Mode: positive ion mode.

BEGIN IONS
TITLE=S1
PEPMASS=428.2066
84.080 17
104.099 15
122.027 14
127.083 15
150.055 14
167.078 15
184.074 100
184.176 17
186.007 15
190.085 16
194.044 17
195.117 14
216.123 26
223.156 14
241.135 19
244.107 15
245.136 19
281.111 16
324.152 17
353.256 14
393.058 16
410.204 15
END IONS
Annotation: Losses from the precursor: C12H20O10 to 104.099. By mass alone: 84.080 C5H10N+. Commonly read as 84.080 (lysine or pipecolate immonium), though other structures fit. tR 3.3 min.

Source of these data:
Source given for the study: Homo sapiens
Acquired on: maXis
Preparation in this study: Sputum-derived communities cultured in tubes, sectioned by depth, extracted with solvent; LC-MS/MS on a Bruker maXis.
Material: sputum culture section
Treatment: tobramycin
Study: 3D WinCF Tubes
